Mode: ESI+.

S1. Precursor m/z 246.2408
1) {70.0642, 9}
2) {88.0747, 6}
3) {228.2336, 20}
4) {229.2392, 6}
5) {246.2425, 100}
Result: Ion formula probably C14H32NO2+. It comes off at 4.6 min.

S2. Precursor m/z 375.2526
1) {105.0693, 21} C8H9+
2) {119.0846, 17} C9H11+
3) {133.1021, 18}
4) {145.0993, 23} C11H13+
5) {157.1018, 17}
6) {159.1155, 30} C12H15+
7) {199.1466, 25} C15H19+ loss of C8H16O4
8) {211.1467, 13} C16H19+ loss of C7H16O4
9) {213.1619, 36} C16H21+ loss of C7H14O4
10) {227.1778, 13} C17H23+ loss of C6H12O4
11) {247.1677, 13} C16H23O2+ loss of C7H12O2
12) {254.2014, 17} C19H26+•
13) {355.2619, 100}
14) {356.2645, 24}
Result: Ion formula C23H35O4+; adduct and structure open. Likely class: Steroids and steroid derivatives. (p = 0.97). It comes off at 4.6 min.
Ranked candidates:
CC(CC(=O)O)C1C(O)CC2C3C(O)CC4CC(O)CCC4(C)C3CC(O)C21C as [M+H-2H2O]+ (in silico), p=0.08
CC(CC(=O)O)C1CCC2C3C(O)CC4CC(=O)CCC4(C)C3CC(O)C12C as [M+H-H2O]+, p=0.07
CC(CC(=O)O)C1CCC2C3C(O)CC4CC(O)CC(O)C4(C)C3CC(O)C12C as [M+H-2H2O]+ (in silico), p=0.06
other, p=0.79

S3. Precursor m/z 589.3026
1) {299.1390, 29}
2) {300.1413, 5}
3) {346.1900, 5}
4) {348.2101, 6} C15H30N3O6+
5) {349.2137, 5} C24H29O2+
6) {392.1984, 7} C28H26NO+ loss of C5H15N3O5
7) {405.2061, 4}
8) {406.2160, 10} C29H28NO+ loss of C4H13N3O5
9) {421.2344, 7}
10) {464.2173, 34}
11) {465.2266, 27}
12) {466.2328, 100}
13) {467.2348, 20}
14) {589.3041, 8} C33H41N4O6+ (precursor)
Result: Ion C33H41N4O6+, likely [M+H]+ of C33H40N4O6; structure open. Likely class: Tetrapyrroles and derivatives. (p = 0.85). It comes off at 4.7 min.
Ranked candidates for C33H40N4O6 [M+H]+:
CC=C1C(=CC2=NC(=Cc3[nH]c(CC4NC(=O)C(CC)=C4C)c(C)c3CCC(=O)O)C(CCC(=O)O)=C2C)NC(=O)C1C (in silico), p=0.13
other, p=0.87

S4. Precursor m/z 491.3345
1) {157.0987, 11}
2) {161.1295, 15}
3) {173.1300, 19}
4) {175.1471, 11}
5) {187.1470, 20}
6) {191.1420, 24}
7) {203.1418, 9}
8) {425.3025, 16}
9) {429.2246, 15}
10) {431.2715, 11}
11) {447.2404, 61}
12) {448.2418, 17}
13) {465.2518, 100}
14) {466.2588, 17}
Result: Ion formula probably C29H47O6+. Some main peaks are unassigned, so the spectrum may be mixed. It comes off at 4.9 min.

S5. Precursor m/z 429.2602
1) {159.1164, 26} C12H15+
2) {175.1463, 14} C13H19+
3) {253.1986, 13}
4) {355.2613, 21} C24H35O2+ loss of H3NaO3
5) {429.2597, 100} C24H38NaO5+ (precursor)
Result: Ion formula probably C24H38NaO5+. A better scan would help confirm this. (p = 0.82). It comes off at 5.0 min.

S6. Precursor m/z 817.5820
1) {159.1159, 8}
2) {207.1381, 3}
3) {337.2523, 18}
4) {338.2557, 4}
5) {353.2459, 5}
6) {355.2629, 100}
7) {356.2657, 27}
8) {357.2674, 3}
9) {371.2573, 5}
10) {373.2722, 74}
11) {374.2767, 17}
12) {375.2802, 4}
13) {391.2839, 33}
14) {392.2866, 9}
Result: Ion formula C48H81O10+; adduct and structure open. It comes off at 5.0 min.

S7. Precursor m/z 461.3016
1) {84.0813, 21}
2) {128.0694, 10} C6H10NO2+
3) {130.0842, 41} C6H12NO2+
4) {208.0932, 21}
5) {255.1688, 19} C13H23N2O3+
6) {274.1421, 82} C16H20NO3+ loss of C10H21NO2
7) {275.1416, 8}
8) {291.1674, 11} C16H23N2O3+ loss of C10H18O2
9) {292.1508, 11} C16H22NO4+ loss of C10H19NO
10) {337.1738, 100} C17H25N2O5+ loss of C9H16
11) {338.1771, 20}
12) {375.2240, 11} C21H31N2O4+ loss of C5H10O
13) {393.2375, 15}
14) {405.2402, 12}
Result: Ion C26H41N2O5+, likely [M+H]+ of C26H40N2O5; structure open. (p = 0.85). It comes off at 5.0 min.

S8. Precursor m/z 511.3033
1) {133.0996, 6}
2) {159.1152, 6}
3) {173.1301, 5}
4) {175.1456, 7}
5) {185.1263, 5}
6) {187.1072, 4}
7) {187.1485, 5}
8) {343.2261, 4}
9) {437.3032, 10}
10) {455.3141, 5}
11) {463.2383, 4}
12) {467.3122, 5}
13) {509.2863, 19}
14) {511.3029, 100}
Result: Precursor loses CO2 to 467.3122. Small ions: 159.1152 C12H15+, 133.0996 C10H13+. No formula scored well. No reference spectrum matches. It comes off at 5.2 min.

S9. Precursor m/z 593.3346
1) {124.0719, 6}
2) {125.0814, 5} C5H9N4+
3) {180.1003, 100} C10H14NO2+
4) {181.1038, 21}
5) {303.1682, 69} C17H23N2O3+
6) {304.1687, 12}
7) {343.1594, 12} C14H23N4O6+
8) {344.1716, 15} C22H22N3O+
9) {468.2360, 5} C27H34NO6+ loss of C6H11N3
Result: [M+H]+ of C33H44N4O6; best candidate, uncertain: Urobilinogen, CCC1=C(C)C(Cc2[nH]c(Cc3[nH]c(CC4NC(=O)C(C)=C4CC)c(C)c3CCC(=O)O)c(CCC(=O)O)c2C)NC1=O. Likely class: Tetrapyrroles and derivatives. (p = 0.64). It comes off at 5.3 min.
Ranked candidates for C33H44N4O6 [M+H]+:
Urobilinogen, CCC1=C(C)C(Cc2[nH]c(Cc3[nH]c(CC4NC(=O)C(C)=C4CC)c(C)c3CCC(=O)O)c(CCC(=O)O)c2C)NC1=O, p=0.64
CCC1=C(C)C(Cc2[nH]c(Cc3[nH]c(CC4NC(=O)C(CC)=C4C)c(C)c3CCC(=O)O)c(CCC(=O)O)c2C)NC1=O, p=0.06
other, p=0.30

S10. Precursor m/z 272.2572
1) {86.0601, 7} C4H8NO+ loss of C12H26O
2) {100.0753, 18} C5H10NO+ loss of C11H24O
3) {254.2468, 100} C16H32NO+ loss of H2O
4) {255.2488, 19}
5) {272.2570, 17} C16H34NO2+ (precursor)
Result: Ion C16H34NO2+, likely [M+H]+ of C16H33NO2; structure open. (p = 0.81). It comes off at 5.4 min.
Ranked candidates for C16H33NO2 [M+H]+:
CCCCCCCCCCCCN1CCOC(O)C1 (in silico), p=0.11
other, p=0.89

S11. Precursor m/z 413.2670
1) {161.1322, 5} C12H17+
2) {177.1617, 4} C13H21+
3) {357.2757, 13}
4) {413.2649, 100} C24H38NaO4+ (precursor)
Result: [M+Na]+ of C24H38O4; best candidate, uncertain: 12-Ketolithocholic acid, CC(CCC(=O)O)C1CCC2C3CCC4CC(O)CCC4(C)C3CC(=O)C12C. Likely class: Steroids and steroid derivatives. This ion alone may not settle the call. (p = 0.53). It comes off at 5.5 min.

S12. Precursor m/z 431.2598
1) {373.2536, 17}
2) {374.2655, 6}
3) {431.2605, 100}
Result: Ion C20H40NaO8+, likely [M+Na]+ of C20H40O8; structure open. Likely class: Carboxylic acids and derivatives. (p = 0.94). It comes off at 5.9 min.
Ranked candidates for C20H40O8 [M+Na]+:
CCCCCCCCOCCOCCOCCOCCOCCOCC(=O)O, p=0.46
other, p=0.54

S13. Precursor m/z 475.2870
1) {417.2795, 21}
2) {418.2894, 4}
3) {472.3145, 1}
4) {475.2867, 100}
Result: Ion C22H44NaO9+, likely [M+Na]+ of C22H44O9; structure open. A better scan would help confirm this. (p = 0.76). It comes off at 5.9 min.
Ranked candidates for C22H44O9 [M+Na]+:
CCCCCCCCOCCOCCOCCOCCOCCOCCOCC(=O)O, p=0.33
other, p=0.67

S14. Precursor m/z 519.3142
1) {461.3090, 15} C24H45O8+ loss of H3NaO2
2) {462.3126, 2}
3) {519.3125, 100} C24H48NaO10+ (precursor)
Result: [M+Na]+ of C24H48O10; best candidate, uncertain: CCCCCCCCOCCOCCOCCOCCOCCOCCOCCOCC(=O)O. Likely class: Carboxylic acids and derivatives. (p = 0.60). It comes off at 5.9 min.
Ranked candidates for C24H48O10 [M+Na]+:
CCCCCCCCOCCOCCOCCOCCOCCOCCOCCOCC(=O)O, p=0.60
other, p=0.40

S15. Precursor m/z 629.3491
1) {111.0044, 2} C3H4NaO3+
2) {225.1092, 12}
3) {357.1474, 2} C15H26NaO8+
4) {427.2316, 21} C22H35O8+
5) {428.2302, 6}
6) {545.2721, 1}
7) {546.2841, 1}
8) {559.2665, 2} C25H44NaO12+ loss of C5H10
9) {629.3504, 100} C30H54NaO12+ (precursor)
Result: Ion formula probably C30H54NaO12+. (p = 0.76). It comes off at 6.0 min.

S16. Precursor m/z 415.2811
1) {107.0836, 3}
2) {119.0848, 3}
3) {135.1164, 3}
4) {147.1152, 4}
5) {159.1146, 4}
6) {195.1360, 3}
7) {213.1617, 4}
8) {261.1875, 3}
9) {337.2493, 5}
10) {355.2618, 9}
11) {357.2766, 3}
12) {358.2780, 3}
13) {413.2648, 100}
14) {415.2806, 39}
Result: Ion formula C24H40NaO4+; adduct and structure open. It comes off at 6.0 min.

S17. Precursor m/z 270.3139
1) {102.1257, 3}
2) {184.2050, 2} C12H26N+ loss of C6H14
3) {186.2204, 27} C12H28N+ loss of C6H12
4) {187.2235, 2}
5) {270.3137, 100} C18H40N+ (precursor)
Result: Ion formula probably C18H40N+. (p = 0.80). It comes off at 6.2 min.

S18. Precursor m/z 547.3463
1) {340.2998, 5}
2) {427.2843, 11} C20H43O9+ loss of C6H9NaO
3) {428.2895, 5}
4) {485.2719, 5}
5) {489.3391, 24}
6) {547.3448, 100} C26H52NaO10+ (precursor)
Result: Ion C26H52NaO10+, likely [M+Na]+ of C26H52O10; structure open. A better scan would help confirm this. (p = 0.82). It comes off at 6.7 min.
Ranked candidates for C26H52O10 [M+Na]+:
CCCCCCCCCCOCCOCCOCCOCCOCCOCCOCCOCC(=O)O, p=0.37
other, p=0.63

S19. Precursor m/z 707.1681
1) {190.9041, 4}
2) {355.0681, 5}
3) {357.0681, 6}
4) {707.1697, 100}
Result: Reads as siloxane background ion. A better scan would help confirm this. (p = 0.93). It comes off at 9.6 min.

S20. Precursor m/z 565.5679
1) {281.2950, 20}
2) {282.2785, 100} C18H36NO+
3) {283.2816, 28}
4) {284.2846, 3}
5) {299.3032, 28} C18H39N2O+
6) {300.3083, 6}
7) {309.3256, 16} C20H41N2+
8) {310.3092, 100} C20H40NO+
9) {311.3119, 23}
10) {327.3378, 23}
11) {328.3398, 7}
12) {565.5642, 8} C36H73N2O2+ (precursor)
Result: [M+H]+ of C36H72N2O2; probably N-[2-(hexadecanoylamino)ethyl]octadecanamide, CCCCCCCCCCCCCCCCCC(=O)NCCNC(=O)CCCCCCCCCCCCCCC or a near isomer. Likely class: Fatty Acyls. (p = 0.73). It comes off at 9.6 min.
Ranked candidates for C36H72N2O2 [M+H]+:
N-[2-(hexadecanoylamino)ethyl]octadecanamide, CCCCCCCCCCCCCCCCCC(=O)NCCNC(=O)CCCCCCCCCCCCCCC, p=0.73
other, p=0.27

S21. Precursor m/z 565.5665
1) {80.9449, 6}
2) {281.2924, 22} C18H37N2+
3) {282.2779, 100} C18H36NO+
4) {283.2812, 24}
5) {284.2854, 5}
6) {299.3037, 21} C18H39N2O+
7) {309.3225, 23} C20H41N2+
8) {310.3096, 81} C20H40NO+
9) {311.3127, 11}
10) {327.3342, 9} C20H43N2O+
Result: [M+H]+ of C36H72N2O2; probably N-[2-(hexadecanoylamino)ethyl]octadecanamide, CCCCCCCCCCCCCCCCCC(=O)NCCNC(=O)CCCCCCCCCCCCCCC or a near isomer. Likely class: Fatty Acyls. (p = 0.73). It comes off at 10.2 min.
Ranked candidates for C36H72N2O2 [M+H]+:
N-[2-(hexadecanoylamino)ethyl]octadecanamide, CCCCCCCCCCCCCCCCCC(=O)NCCNC(=O)CCCCCCCCCCCCCCC, p=0.73
other, p=0.27

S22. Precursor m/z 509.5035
1) {225.2346, 3}
2) {226.2149, 19} C14H28NO+
3) {243.2444, 5}
4) {253.2622, 15} C16H33N2+
5) {254.2467, 100} C16H32NO+
6) {255.2513, 17}
7) {271.2732, 9} C16H35N2O+
8) {281.2938, 13} C18H37N2+
9) {282.2776, 96} C18H36NO+
10) {283.2826, 15}
11) {299.3058, 16}
12) {310.3124, 15}
13) {311.3162, 5}
14) {336.8067, 3}
Result: [M+H]+ of C32H64N2O2; a weak lead is N-[2-(tetradecanoylamino)ethyl]hexadecanamide, CCCCCCCCCCCCCCCC(=O)NCCNC(=O)CCCCCCCCCCCCC or something close to it. Likely class: Fatty Acyls. (p = 0.50). It comes off at 10.6 min.
Ranked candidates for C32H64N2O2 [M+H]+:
N-[2-(tetradecanoylamino)ethyl]hexadecanamide, CCCCCCCCCCCCCCCC(=O)NCCNC(=O)CCCCCCCCCCCCC, p=0.50
other, p=0.50

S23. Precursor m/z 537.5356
1) {281.2926, 18} C18H37N2+
2) {282.2782, 100} C18H36NO+
3) {283.2810, 22}
4) {284.2829, 3}
5) {299.3047, 22} C18H39N2O+
6) {300.3085, 4}
7) {537.5331, 3} C34H69N2O2+ (precursor)
Result: [M+H]+ of C34H68N2O2; a weak lead is N-[2-(hexadecanoylamino)ethyl]hexadecanamide, CCCCCCCCCCCCCCCC(=O)NCCNC(=O)CCCCCCCCCCCCCCC or something close to it. Likely class: Fatty Acyls. (p = 0.68). It comes off at 11.4 min.
Ranked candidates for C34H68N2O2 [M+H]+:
N-[2-(hexadecanoylamino)ethyl]hexadecanamide, CCCCCCCCCCCCCCCC(=O)NCCNC(=O)CCCCCCCCCCCCCCC, p=0.68
other, p=0.32

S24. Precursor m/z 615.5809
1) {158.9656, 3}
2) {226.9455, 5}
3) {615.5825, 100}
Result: Reads as inorganic or metal-containing ion. A better scan would help confirm this. (p = 0.78). It comes off at 11.7 min.

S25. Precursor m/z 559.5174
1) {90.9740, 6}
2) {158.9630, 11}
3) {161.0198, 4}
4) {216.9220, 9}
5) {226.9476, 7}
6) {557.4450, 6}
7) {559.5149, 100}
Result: Reads as inorganic or metal-containing ion. (p = 0.80). It comes off at 11.9 min.

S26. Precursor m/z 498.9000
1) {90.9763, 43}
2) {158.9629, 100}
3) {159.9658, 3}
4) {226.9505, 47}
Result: Probably not a sample metabolite as such: salt cluster ion, C7H3O10F6Na6+. (p = 0.96). It comes off at 12.1 min.

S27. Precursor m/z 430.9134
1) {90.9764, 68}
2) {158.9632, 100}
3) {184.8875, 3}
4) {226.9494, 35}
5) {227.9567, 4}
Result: Probably not a sample metabolite as such: salt cluster ion, C6H6O12Na7+. (p = 0.84). It comes off at 12.1 min.

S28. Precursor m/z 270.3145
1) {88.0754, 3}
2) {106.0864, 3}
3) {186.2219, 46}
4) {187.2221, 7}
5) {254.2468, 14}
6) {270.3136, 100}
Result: Ion formula C18H40N+; adduct and structure open. A better scan would help confirm this. It comes off at 12.2 min.

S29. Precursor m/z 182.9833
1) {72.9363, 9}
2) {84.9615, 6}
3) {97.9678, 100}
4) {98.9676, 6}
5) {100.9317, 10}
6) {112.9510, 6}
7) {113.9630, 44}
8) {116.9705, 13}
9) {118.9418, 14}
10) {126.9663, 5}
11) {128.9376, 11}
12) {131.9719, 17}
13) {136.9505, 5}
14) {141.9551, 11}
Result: Reads as inorganic or metal-containing ion. (p = 0.80). It comes off at 12.4 min.

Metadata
Organism or sample type: Mus musculus
Acquired on: maXis
Preparation in this study: Extraction with 50% MeOH containing sulfamethazine, resuspended in 50% MeOH; C18 reversed-phase UHPLC, Bruker maXis Impact, positive mode LC-MS/MS.
Latitude and longitude as deposited: 34.15 N, 118.14 W
Treatment: control (no stimulation)
Time: post-injection day 5
Method: C18 UHPLC maXis positive
Extract: 50% methanol
Genotype: ChAT-Cre
Material: fecal pellet
Title: Caltech - Metabolomics Mouse Gut Samples
Tags: mouse, fecal, cecum
